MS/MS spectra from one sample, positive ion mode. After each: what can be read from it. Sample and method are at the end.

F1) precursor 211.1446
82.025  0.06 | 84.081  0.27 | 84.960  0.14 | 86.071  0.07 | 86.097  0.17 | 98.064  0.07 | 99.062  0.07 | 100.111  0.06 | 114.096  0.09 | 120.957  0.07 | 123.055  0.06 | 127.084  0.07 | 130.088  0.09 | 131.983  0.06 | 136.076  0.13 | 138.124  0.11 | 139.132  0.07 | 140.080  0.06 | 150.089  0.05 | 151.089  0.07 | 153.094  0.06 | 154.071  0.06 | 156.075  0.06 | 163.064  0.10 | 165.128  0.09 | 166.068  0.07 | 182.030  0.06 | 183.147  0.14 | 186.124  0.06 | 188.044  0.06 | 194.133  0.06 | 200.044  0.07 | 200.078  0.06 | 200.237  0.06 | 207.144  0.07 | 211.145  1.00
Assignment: Ion formula C11H19N2O2+; adduct and structure open. Observed at 93 s.

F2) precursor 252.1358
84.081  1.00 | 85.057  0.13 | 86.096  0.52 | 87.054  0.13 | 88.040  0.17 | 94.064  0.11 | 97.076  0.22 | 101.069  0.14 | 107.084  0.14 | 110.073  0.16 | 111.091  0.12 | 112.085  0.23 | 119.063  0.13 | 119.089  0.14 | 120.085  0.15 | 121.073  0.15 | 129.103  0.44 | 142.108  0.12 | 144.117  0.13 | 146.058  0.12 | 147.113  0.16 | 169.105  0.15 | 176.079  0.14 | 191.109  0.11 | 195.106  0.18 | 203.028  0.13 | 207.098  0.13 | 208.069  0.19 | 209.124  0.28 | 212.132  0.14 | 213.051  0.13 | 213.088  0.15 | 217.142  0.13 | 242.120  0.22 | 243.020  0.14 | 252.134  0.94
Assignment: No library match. No formula scored well. By mass alone: 147.113 C6H15N2O2+, 129.103 C6H13N2O+, 97.076 C5H9N2+, 88.040 C3H6NO2+, 86.096 C5H12N+, 84.081 C5H10N+. Possible markers: 86.096 (leucine or isoleucine immonium), 84.081 (lysine or pipecolate immonium). Observed at 95 s.

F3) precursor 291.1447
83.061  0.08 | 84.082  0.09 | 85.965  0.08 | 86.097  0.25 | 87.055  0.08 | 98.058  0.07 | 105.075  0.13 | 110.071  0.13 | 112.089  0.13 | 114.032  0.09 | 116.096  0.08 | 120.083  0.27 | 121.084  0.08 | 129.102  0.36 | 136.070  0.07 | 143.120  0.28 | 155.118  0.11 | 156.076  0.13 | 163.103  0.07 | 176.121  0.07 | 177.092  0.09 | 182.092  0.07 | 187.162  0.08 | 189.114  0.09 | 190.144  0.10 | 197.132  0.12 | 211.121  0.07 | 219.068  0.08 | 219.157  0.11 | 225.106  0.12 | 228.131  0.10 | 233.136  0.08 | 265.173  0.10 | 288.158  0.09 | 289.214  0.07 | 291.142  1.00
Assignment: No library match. No formula scored well. By mass alone: 87.055 C3H7N2O+, 86.097 C5H12N+, 84.082 C5H10N+, 83.061 C4H7N2+. Possible markers: 86.097 (leucine or isoleucine immonium), 84.082 (lysine or pipecolate immonium). Observed at 94 s.

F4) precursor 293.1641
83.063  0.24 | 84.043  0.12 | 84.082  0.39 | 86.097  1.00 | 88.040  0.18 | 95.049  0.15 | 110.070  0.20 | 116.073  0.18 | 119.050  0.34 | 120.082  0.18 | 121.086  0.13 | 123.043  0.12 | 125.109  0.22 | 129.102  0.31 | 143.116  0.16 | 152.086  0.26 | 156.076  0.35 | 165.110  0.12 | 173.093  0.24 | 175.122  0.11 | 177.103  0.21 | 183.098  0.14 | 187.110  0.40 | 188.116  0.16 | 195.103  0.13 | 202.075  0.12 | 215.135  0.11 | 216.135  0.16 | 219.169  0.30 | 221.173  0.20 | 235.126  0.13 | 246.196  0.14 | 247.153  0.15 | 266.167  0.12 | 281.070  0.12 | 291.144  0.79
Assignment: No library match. No formula scored well. By mass alone: 121.086 C5H13O3+, 120.082 C8H10N+, 88.040 C3H6NO2+, 86.097 C5H12N+, 84.082 C5H10N+. Possible markers: 120.082 (phenylalanine immonium), 86.097 (leucine or isoleucine immonium), 84.082 (lysine or pipecolate immonium). Observed at 92 s.

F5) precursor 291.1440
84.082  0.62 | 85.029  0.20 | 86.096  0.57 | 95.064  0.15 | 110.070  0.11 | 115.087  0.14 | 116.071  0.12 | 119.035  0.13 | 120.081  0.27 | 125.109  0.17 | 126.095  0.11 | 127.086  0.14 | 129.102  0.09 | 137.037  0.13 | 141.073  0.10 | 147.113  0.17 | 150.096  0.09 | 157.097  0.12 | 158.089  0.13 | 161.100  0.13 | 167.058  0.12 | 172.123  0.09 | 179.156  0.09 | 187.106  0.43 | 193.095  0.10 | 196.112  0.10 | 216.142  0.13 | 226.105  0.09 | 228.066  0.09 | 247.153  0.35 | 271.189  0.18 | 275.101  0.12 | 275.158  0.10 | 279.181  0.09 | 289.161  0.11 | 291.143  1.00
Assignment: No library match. No formula scored well. By mass alone: 147.113 C6H15N2O2+, 125.109 C7H13N2+, 120.081 C8H10N+, 116.071 C5H10NO2+, 115.087 C5H11N2O+, 86.096 C5H12N+, 85.029 C4H5O2+, 84.082 C5H10N+. Possible markers: 120.081 (phenylalanine immonium), 86.096 (leucine or isoleucine immonium), 84.082 (lysine or pipecolate immonium). Observed at 94 s.

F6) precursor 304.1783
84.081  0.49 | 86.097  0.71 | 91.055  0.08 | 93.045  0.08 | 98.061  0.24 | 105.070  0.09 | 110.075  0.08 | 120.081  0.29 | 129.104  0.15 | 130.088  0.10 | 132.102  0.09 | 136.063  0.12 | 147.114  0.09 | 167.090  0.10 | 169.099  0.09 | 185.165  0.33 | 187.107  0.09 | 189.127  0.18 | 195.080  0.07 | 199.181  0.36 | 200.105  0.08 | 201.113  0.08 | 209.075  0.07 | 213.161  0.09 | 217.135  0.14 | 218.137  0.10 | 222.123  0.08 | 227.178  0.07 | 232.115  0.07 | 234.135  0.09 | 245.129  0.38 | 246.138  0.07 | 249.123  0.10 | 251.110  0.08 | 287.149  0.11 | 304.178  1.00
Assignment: [M+H]+ of C15H21N5O2; a weak lead is N=C(N)NCCCC1NC(=O)C(Cc2ccccc2)NC1=O or something close to it. A better scan would help confirm this. (p = 0.58). Observed at 94 s.
Structure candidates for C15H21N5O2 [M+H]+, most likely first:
- N=C(N)NCCCC1NC(=O)C(Cc2ccccc2)NC1=O: 0.58
- none of these: 0.42
Assigned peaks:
- 304.178 = C15H22N5O2+ precursor
- 249.123 = C11H15N5O2+•
- 245.129 = C14H17N2O2+ (CH5N3 lost)
- 234.135 = C11H16N5O+ (C4H6O lost)
- 222.123 = C11H16N3O2+ (C4H6N2 lost)
- 217.135 = C13H17N2O+ (C2H5N3O lost)
- 201.113 = C11H13N4+ (C4H9NO2 lost)
- 189.127 = C11H15N3+•
- 147.114 = C6H15N2O2+ (C9H7N3 lost)
- 136.063 = C7H8N2O+•
- 132.102 = C6H14NO2+ (C9H8N4 lost)
- 130.088 = C6H12NO2+ (C9H10N4 lost)
- 120.081 = C8H10N+ (C7H12N4O2 lost)
- 105.070 = C8H9+ (C7H13N5O2 lost)
- 98.061 = C5H8NO+
- 93.045 = C5H5N2+
- 91.055 = C7H7+
- 86.097 = C5H12N+
- 84.081 = C5H10N+

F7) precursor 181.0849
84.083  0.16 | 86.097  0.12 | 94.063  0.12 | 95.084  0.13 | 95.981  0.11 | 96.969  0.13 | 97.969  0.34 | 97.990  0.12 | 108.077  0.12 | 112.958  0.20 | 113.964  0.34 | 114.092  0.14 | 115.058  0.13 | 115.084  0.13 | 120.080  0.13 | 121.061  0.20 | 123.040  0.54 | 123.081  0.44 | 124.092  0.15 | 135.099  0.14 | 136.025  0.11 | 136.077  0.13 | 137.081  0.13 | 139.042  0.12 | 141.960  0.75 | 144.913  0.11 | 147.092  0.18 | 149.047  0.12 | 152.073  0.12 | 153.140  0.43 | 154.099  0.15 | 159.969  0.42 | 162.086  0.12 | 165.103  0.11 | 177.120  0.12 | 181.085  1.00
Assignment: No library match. No formula scored well. Neutral losses: C3H2O3 to 95.084. By mass alone: 123.081 C8H11O+, 114.092 C6H12NO+. Observed at 92 s.

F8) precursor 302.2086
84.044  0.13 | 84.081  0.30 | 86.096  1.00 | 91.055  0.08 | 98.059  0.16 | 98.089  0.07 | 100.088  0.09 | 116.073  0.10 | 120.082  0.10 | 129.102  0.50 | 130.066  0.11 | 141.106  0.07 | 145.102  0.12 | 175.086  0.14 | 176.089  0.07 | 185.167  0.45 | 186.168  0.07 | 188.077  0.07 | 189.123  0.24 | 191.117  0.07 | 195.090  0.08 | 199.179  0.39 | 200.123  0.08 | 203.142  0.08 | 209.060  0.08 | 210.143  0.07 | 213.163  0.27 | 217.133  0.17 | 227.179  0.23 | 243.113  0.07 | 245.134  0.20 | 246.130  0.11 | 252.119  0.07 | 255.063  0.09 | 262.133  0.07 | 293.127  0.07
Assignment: Best ion formula, uncertain: C14H28N3O4+. (p = 0.85). Observed at 94 s.
Structure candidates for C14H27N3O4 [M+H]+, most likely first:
- Ile-Gly-Ile, CCC(C)C(N)C(=O)NCC(=O)NC(C(=O)O)C(C)CC: 0.09
- Leu-Ile-Gly, CCC(C)C(NC(=O)C(N)CC(C)C)C(=O)NCC(=O)O: 0.08
- Leu-Val-Ala, CC(C)CC(N)C(=O)NC(C(=O)NC(C)C(=O)O)C(C)C: 0.07
- Ile-Val-Ala, CCC(C)C(N)C(=O)NC(C(=O)NC(C)C(=O)O)C(C)C: 0.06
- none of these: 0.70
Assigned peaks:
- 185.167 = C10H21N2O+ (C4H7NO3 lost)
- 145.102 = C11H13+ (C3H15N3O4 lost)
- 130.066 = C9H8N+ (C5H20N2O4 lost)
- 129.102 = C6H13N2O+ (C8H15NO3 lost)
- 120.082 = C8H10N+ (C6H18N2O4 lost)
- 91.055 = C7H7+
- 86.096 = C5H12N+
- 84.081 = C5H10N+
- 84.044 = C4H6NO+

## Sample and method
Sample origin: Eggerthella lenta
Acquired on: maXis
Preparation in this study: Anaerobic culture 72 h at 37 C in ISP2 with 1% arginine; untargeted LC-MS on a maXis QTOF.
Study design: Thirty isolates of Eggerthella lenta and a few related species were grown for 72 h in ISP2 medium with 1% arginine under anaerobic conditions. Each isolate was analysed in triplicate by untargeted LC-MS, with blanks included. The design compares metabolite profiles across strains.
Sample: setting: anaerobic, 37 C; time: 72 h; medium: ISP2 with 1% arginine; method: maXis; strain: DSM11767
Title: UCSF E lenta cultures of 30 isolates
Keywords: culture
Repository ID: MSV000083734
